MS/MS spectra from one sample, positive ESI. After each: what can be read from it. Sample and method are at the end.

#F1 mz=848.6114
184.075 (9)[C12H10NO+] 195.034 (4) 250.248 (18)
250.279 (5) 401.197 (11)[C23H29O6+] 415.411 (14)
457.199 (5) 488.478 (12) 506.487 (52)
506.508 (13) 524.513 (7) 574.162 (6)
665.508 (12) 741.563 (9) 750.564 (4)
751.521 (6)[C39H75O13+] 752.516 (6)[C38H74NO13+] 752.547 (6)
761.446 (9) 788.561 (9) 789.467 (7)
790.562 (7) 830.607 (100)[C45H84NO12+]
-> Likely the lipid Hex2Cer 33:1;O2 (C45H85NO13, [M+H]+). Confidence 0.76. Eluted at 5.6 min.

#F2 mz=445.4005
57.073 (8) 69.071 (12) 71.088 (8)
81.072 (10) 83.087 (14) 95.087 (13)
97.102 (10)[C7H13+] 109.102 (10)[C8H13+] 111.117 (9)[C8H15+]
121.102 (10)[C9H13+] 123.118 (10)[C9H15+] 135.118 (15)[C10H15+]
137.060 (13)[C8H9O2+] 137.133 (8)[C10H17+] 139.076 (100)[C8H11O2+]
149.133 (21)[C11H17+] 151.075 (13)[C9H11O2+] 163.149 (19)[C12H19+]
165.055 (17) 165.092 (26)[C10H13O2+] 175.110 (9)
193.086 (24) 203.106 (9) 217.125 (10)
221.119 (10) 231.142 (14) 235.133 (8)
289.289 (63)[C21H37+] 305.211 (8) 307.299 (93)[C21H39O+]
385.345 (13)[C27H45O+] 389.309 (9) 399.364 (15)[C28H47O+]
403.358 (16)[C27H47O2+] 417.372 (76)[C28H49O2+] 427.356 (60)
-> Tentative composition C30H53O2+. Confidence 0.53. Eluted at 6.0 min.

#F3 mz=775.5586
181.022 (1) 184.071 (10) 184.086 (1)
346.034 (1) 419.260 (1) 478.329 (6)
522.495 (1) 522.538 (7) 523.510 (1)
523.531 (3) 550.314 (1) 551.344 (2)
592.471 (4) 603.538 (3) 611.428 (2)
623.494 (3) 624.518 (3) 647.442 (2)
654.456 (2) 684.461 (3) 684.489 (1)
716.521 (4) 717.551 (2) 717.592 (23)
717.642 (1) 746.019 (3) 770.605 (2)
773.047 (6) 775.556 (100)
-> Tentative composition C41H80N2O9P+. Eluted at 6.1 min.

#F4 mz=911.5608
184.073 (4) 283.021 (7) 608.508 (2)
623.324 (2)[C29H52O12P+] 629.542 (3) 646.474 (2)
646.501 (4) 651.530 (6) 717.569 (7)
717.594 (5) 717.633 (3) 770.472 (12)
770.504 (3) 806.549 (4) 806.593 (3)
828.562 (2) 829.554 (42)[C43H83NaO11P+] 894.631 (2)
911.559 (100)[C47H85NaO13P+ (precursor)]
-> Likely the lipid PI 38:3 (C47H85O13P, [M+Na]+). Confidence 0.73. Eluted at 6.2 min.

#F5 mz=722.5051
95.086 (1)[C7H11+] 129.057 (1) 131.087 (1)
135.116 (1) 145.103 (1) 184.073 (5)[C5H15NO4P+]
185.073 (2) 185.129 (1) 201.166 (2)
266.284 (1)[C18H36N+] 279.271 (1)[C19H35O+] 284.295 (1)
359.258 (25)[C23H35O3+] 361.268 (6) 362.241 (3)
364.261 (10)[C18H39NO4P+] 436.275 (1) 482.286 (2)
575.494 (16) 581.493 (6)[C39H65O3+] 581.521 (3)
607.569 (1) 722.509 (100)[C41H73NO7P+ (precursor)]
-> Tentative composition C41H73NO7P+. A better scan would help confirm this. Confidence 0.65. Eluted at 6.4 min.

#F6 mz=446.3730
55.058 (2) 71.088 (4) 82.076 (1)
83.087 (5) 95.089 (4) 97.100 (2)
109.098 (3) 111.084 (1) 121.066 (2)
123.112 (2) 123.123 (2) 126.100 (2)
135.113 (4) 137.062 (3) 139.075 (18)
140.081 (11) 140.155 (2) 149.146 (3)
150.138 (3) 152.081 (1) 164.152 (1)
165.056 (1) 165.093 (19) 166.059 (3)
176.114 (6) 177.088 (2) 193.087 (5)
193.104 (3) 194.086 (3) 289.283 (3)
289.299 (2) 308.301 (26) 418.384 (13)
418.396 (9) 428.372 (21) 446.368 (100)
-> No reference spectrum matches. No confident formula. Small ions: 121.066 C8H9O+, 97.100 C7H13+. Eluted at 6.9 min.

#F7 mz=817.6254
184.072 (12)[C5H15NO4P+] 185.076 (3) 186.077 (3)
187.082 (1) 758.512 (1) 758.559 (3)
759.580 (30)[C45H80N2O5P+] 812.612 (10) 817.624 (100)[C48H86N2O6P+ (precursor)]
-> Ion C48H86N2O6P+, likely [M+H]+ of C48H85N2O6P; structure open. Confidence 0.72. Eluted at 7.1 min.

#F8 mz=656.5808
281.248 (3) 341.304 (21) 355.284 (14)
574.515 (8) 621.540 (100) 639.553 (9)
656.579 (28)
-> Tentative composition C39H78NO6+. The call may need more than this one scan. Eluted at 7.2 min.

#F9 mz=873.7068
184.074 (10)[C5H15NO4P+] 814.629 (7)[C46H89NO8P+] 815.633 (100)[C45H88N2O8P+]
-> Ion C49H98N2O8P+, likely [M+NH4]+ of C49H94NO8P; structure open. Confidence 0.81. Eluted at 7.5 min.

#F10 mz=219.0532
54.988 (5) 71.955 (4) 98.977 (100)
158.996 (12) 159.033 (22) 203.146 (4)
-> Reads as metal adduct ion. Confidence 0.60. Eluted at 7.7 min.

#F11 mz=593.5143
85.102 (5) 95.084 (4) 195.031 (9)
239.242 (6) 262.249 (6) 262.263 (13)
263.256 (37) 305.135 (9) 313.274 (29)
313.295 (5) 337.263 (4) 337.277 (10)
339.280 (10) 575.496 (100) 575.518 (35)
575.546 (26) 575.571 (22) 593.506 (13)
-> Tentative composition C37H69O5+. Eluted at 7.7 min.

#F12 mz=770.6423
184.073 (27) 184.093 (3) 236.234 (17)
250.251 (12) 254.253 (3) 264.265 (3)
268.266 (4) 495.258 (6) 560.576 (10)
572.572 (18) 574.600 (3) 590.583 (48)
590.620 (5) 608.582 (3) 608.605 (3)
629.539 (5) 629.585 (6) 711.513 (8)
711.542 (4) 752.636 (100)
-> Tentative composition C45H88NO8+. Eluted at 7.8 min.

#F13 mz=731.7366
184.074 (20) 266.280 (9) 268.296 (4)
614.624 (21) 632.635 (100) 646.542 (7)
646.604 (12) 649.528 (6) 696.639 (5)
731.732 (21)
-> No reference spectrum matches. Ranked ion formulas (unconfirmed): C48H95N2O2+, score 0.23. Eluted at 8.7 min.

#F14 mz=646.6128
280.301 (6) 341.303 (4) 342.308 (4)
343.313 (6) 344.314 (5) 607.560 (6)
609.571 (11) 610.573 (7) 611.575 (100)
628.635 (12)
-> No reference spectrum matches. Ranked ion formulas (unconfirmed): C42H80NO3+, score 0.65. If C42H80NO3+: main product ions: 611.575 C42H75O2+, 280.301 C19H38N+. Losses from the precursor: H2O + NH3 to 611.575. Eluted at 9.0 min.

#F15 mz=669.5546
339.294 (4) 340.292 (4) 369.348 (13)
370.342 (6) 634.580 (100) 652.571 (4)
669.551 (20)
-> Tentative composition C45H74NaO2+. This ion alone may not settle the call. Much of the strong signal is not assigned to this ion. Eluted at 9.1 min.

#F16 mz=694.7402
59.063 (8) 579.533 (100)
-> Reads as inorganic or metal-containing ion. Confidence 0.80. Eluted at 9.4 min.

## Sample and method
Organism or sample type: Homo sapiens
Method: positive mode QTOF
Clinical group: bipolar disorder (type I)
Material: fasted plasma
Study: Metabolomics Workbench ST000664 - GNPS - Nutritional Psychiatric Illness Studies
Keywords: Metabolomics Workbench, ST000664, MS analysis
